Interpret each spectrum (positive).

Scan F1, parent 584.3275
70.0647=18 <C4H8N+>
72.0799=5 <C4H10N+>
84.0441=18 <C4H6NO+>
86.0963=100 <C5H12N+>
87.0990=8
102.0553=21 <C4H8NO2+>
197.1284=14 <C10H17N2O2+>
225.1231=9 <C11H17N2O3+>
231.1702=16 <C11H23N2O3+>
354.1667=8 <C16H24N3O6+>
-> Likely formula C27H45N5O9 ([M+H]+, ion C27H46N5O9+). Estimated probability 0.83. Eluted at 595 s.
Structure candidates for C27H45N5O9 [M+H]+, most likely first: CCC(C)C(NC(=O)C1CCC(=O)N1)C(=O)NC(CCC(=O)O)C(=O)NC(C(=O)NC(C(=O)O)C(C)C)C(C)CC (in silico): 15%; something else: 85%

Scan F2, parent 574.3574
70.0646=41 <C4H8N+>
72.0800=6 <C4H10N+>
84.0433=2
86.0969=10 <C5H12N+>
87.1000=2
98.0602=3 <C5H8NO+>
102.0549=2 <C4H8NO2+>
110.0730=3
116.0706=6 <C5H10NO2+>
118.0878=3
120.0806=11 <C8H10N+>
138.0511=3
183.1498=3 <C10H19N2O+>
187.1070=3 <C8H15N2O3+>
215.1400=14
219.1489=6 <C13H19N2O+>
229.1523=5 <C9H22N2NaO3+>
247.1450=6
251.1357=7 <C8H19N4O5+>
461.2751=6
462.2793=3
574.3565=100 <precursor>
-> Likely formula C28H49N5O6 ([M+Na]+, ion C28H49N5NaO6+). Another ion of the same compound would help confirm this. Estimated probability 0.88. Eluted at 598 s.

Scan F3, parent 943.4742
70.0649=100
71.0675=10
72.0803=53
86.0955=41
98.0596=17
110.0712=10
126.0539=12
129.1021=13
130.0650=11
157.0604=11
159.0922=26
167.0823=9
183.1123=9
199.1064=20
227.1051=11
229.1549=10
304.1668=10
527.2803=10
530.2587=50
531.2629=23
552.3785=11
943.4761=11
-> Small ions: 159.0922 C10H11N2+, 157.0604 C6H9N2O3+, 130.0650 C9H8N+, 129.1021 C6H13N2O+, 110.0712 C5H8N3+, 72.0803 C4H10N+, 70.0649 C4H8N+. Eluted at 598 s.

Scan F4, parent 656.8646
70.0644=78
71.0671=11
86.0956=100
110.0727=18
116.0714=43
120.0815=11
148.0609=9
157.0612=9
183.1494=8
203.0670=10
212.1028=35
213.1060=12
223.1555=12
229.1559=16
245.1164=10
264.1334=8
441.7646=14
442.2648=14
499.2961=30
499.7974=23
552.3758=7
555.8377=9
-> Small ions: 157.0612 C6H9N2O3+, 120.0815 C8H10N+, 116.0714 C5H10NO2+. Eluted at 599 s.

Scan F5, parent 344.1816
56.0579=13
70.0646=100 <C4H8N+>
72.0801=13 <C4H10N+>
74.0286=10
86.0954=21
103.0587=8
116.0709=10 <C5H10NO2+>
118.0861=15 <C5H12NO2+>
120.0638=10
124.0257=9
151.0755=8 <C9H11O2+ (loss of C6H15N3O4)>
179.1194=11
183.1129=15 <C9H15N2O2+ (loss of C6H11NO4)>
184.1139=8
186.1373=8
197.1068=10 <C13H13N2+ (loss of C2H13NO6)>
198.0943=9
199.1074=31 <C9H15N2O3+ (loss of C6H11NO3)>
227.1040=17
229.1120=9
245.1282=11 <C14H17N2O2+ (loss of CH9NO4)>
247.1255=10
-> Likely formula C15H25N3O6 ([M+H]+, ion C15H26N3O6+). Estimated probability 0.79. Eluted at 601 s.
Structure candidates for C15H25N3O6 [M+H]+, most likely first: Pro-Glu-Val, CC(C)C(NC(=O)C(CCC(=O)O)NC(=O)C1CCCN1)C(=O)O: 15%; Pro-Ile-Asp, CCC(C)C(NC(=O)C1CCCN1)C(=O)NC(CC(=O)O)C(=O)O: 13%; something else: 72%

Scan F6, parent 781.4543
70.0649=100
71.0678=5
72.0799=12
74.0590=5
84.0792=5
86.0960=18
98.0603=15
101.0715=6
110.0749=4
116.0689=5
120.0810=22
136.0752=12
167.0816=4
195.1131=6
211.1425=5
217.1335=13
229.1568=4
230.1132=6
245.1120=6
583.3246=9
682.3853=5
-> Small ions: 120.0810 C8H10N+, 101.0715 C4H9N2O+, 98.0603 C5H8NO+, 86.0960 C5H12N+, 70.0649 C4H8N+. Eluted at 602 s.

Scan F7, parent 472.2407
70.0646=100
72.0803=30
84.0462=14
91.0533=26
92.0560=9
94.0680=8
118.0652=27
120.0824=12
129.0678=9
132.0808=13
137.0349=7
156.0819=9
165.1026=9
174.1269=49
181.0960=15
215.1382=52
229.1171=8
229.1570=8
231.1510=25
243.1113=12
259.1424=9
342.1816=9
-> Small ions: 165.1026 C9H13N2O+, 132.0808 C9H10N+, 118.0652 C8H8N+, 72.0803 C4H10N+, 70.0646 C4H8N+. Eluted at 603 s.

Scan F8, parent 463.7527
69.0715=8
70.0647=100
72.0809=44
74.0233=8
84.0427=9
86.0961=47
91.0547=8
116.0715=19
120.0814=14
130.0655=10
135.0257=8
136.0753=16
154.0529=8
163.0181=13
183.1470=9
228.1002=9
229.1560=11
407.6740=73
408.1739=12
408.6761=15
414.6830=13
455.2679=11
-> Small ions: 130.0655 C9H8N+, 120.0814 C8H10N+, 91.0547 C7H7+, 86.0961 C5H12N+, 74.0233 C2H4NO2+, 72.0809 C4H10N+, 70.0647 C4H8N+. Eluted at 604 s.

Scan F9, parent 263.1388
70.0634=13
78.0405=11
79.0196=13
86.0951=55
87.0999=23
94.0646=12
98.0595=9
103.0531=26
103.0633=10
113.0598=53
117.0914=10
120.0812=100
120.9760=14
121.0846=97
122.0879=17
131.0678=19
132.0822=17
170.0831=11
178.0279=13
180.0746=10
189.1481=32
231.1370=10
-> Ion formula C14H19N2O3+; adduct and structure open. Eluted at 606 s.

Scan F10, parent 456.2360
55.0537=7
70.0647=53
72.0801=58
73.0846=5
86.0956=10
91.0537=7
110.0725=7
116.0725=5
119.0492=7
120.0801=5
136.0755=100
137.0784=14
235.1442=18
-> Small ions: 136.0755 C8H10NO+, 91.0537 C7H7+, 70.0647 C4H8N+, 55.0537 C4H7+. Eluted at 606 s.

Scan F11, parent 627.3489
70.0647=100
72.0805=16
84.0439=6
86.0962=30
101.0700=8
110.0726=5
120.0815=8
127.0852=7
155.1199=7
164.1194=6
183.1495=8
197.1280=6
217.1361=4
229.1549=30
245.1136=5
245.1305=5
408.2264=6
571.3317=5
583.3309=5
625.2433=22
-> Small ions: 120.0815 C8H10N+, 86.0962 C5H12N+, 84.0439 C4H6NO+, 72.0805 C4H10N+, 70.0647 C4H8N+. Eluted at 607 s.

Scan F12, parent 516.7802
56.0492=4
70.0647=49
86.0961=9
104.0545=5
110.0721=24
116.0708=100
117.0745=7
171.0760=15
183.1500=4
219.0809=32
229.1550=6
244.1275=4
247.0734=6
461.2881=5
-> Small ions: 171.0760 C7H11N2O3+, 116.0708 C5H10NO2+, 86.0961 C5H12N+, 70.0647 C4H8N+. Eluted at 608 s.

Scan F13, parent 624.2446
70.0645=76 <C4H8N+>
72.0812=9 <C4H10N+>
74.0596=6 <C3H8NO+>
84.0445=4 <C4H6NO+>
86.0970=12 <C5H12N+>
110.0714=8 <C5H8N3+>
116.0720=8
120.0818=6 <C8H10N+>
138.0535=5
143.1188=4 <C7H15N2O+>
183.1508=4
197.1270=5 <C8H18N2NaO2+>
212.1035=5 <C9H14N3O3+>
227.1012=5
229.1534=13
230.1117=9 <C7H17N3NaO4+>
298.1383=5
397.2034=5
401.6769=4
527.1890=5
567.2054=4
624.2451=100 <precursor>
-> Likely formula C29H39N5O7S ([M+Na]+, ion C29H39N5NaO7S+). Another ion of the same compound would help confirm this. Estimated probability 0.79. Eluted at 609 s.

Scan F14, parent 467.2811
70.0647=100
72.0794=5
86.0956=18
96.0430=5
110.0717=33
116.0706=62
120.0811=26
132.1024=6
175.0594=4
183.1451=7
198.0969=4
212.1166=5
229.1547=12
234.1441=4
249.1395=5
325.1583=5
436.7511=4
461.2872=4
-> Small ions: 132.1024 C6H14NO2+, 120.0811 C8H10N+, 116.0706 C5H10NO2+, 70.0647 C4H8N+. Eluted at 611 s.

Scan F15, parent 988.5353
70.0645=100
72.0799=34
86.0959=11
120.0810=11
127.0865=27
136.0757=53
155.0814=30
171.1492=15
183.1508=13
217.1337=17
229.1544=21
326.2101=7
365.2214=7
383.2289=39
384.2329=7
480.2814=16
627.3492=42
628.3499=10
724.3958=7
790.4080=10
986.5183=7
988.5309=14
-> Small ions: 171.1492 C9H19N2O+, 155.0814 C7H11N2O2+, 136.0757 C8H10NO+, 127.0865 C6H11N2O+, 120.0810 C8H10N+, 86.0959 C5H12N+, 70.0645 C4H8N+. Eluted at 611 s.

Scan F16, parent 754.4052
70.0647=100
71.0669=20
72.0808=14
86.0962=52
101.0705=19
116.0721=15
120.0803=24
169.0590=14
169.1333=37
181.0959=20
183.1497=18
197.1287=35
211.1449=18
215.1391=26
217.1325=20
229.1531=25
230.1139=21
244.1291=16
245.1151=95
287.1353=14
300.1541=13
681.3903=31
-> Small ions: 120.0803 C8H10N+, 101.0705 C4H9N2O+, 86.0962 C5H12N+, 72.0808 C4H10N+, 70.0647 C4H8N+. Eluted at 611 s.

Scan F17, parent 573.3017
70.0649=100 <C4H8N+>
72.0806=18 <C4H10N+>
84.0435=5
86.0957=6 <C5H12N+>
118.0874=7
127.0882=5
136.0757=5 <C8H10NO+>
171.1493=16 <C9H19N2O+>
198.0872=21 <C8H12N3O3+>
199.0910=6
217.1312=9
227.1024=5 <C10H15N2O4+>
229.1554=44 <C11H21N2O3+>
230.1567=6
317.1609=6
344.1811=7 <C15H26N3O6+>
474.7438=10
475.2443=8
-> Likely formula C28H40N6O7 ([M+H]+, ion C28H41N6O7+). Estimated probability 0.90. Eluted at 612 s.

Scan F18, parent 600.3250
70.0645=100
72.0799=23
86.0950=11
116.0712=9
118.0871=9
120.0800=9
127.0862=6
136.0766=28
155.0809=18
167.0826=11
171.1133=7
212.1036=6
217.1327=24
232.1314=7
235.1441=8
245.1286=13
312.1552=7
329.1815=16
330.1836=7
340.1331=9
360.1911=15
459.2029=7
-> Small ions: 171.1133 C8H15N2O2+, 116.0712 C5H10NO2+, 70.0645 C4H8N+. Eluted at 613 s.

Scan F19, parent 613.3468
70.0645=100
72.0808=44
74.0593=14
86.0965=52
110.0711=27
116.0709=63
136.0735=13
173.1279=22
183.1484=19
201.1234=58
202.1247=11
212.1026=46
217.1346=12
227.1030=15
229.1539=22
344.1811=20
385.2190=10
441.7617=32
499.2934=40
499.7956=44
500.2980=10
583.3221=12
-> Small ions: 116.0709 C5H10NO2+, 110.0711 C5H8N3+, 86.0965 C5H12N+, 72.0808 C4H10N+. Eluted at 614 s.

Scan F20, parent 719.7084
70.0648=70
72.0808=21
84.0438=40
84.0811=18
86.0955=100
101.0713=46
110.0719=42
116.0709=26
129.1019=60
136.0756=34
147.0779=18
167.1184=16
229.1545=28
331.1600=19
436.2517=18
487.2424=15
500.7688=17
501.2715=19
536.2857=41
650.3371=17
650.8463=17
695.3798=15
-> Small ions: 167.1184 C9H15N2O+, 136.0756 C8H10NO+, 116.0709 C5H10NO2+, 101.0713 C4H9N2O+, 84.0811 C5H10N+, 72.0808 C4H10N+, 70.0648 C4H8N+. Eluted at 614 s.

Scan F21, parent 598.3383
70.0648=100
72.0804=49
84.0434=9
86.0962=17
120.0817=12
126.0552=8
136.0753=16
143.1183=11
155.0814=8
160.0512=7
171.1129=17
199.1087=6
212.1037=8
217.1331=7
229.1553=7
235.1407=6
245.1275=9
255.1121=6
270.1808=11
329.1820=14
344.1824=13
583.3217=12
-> Small ions: 171.1129 C8H15N2O2+, 155.0814 C7H11N2O2+, 143.1183 C7H15N2O+, 126.0552 C6H8NO2+, 86.0962 C5H12N+, 72.0804 C4H10N+, 70.0648 C4H8N+. Eluted at 614 s.

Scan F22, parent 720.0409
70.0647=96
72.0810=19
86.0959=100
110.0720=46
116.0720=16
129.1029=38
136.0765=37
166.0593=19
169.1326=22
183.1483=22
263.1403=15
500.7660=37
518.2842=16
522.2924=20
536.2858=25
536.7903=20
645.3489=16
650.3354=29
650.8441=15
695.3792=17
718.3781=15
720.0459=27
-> Small ions: 136.0765 C8H10NO+, 129.1029 C6H13N2O+, 86.0959 C5H12N+, 72.0810 C4H10N+, 70.0647 C4H8N+. Eluted at 615 s.

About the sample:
Organism: Pseudomonas aeruginosa
Acquired on: timsTOF Pro
Sample: medium: LB medium; time: grown to OD600 about 2; material: bacterial cell pellet; method: reversed-phase C18 LC-MS, ESI positive, timsTOF Pro; strain: isolate ESP046; extract: methanol
Dataset: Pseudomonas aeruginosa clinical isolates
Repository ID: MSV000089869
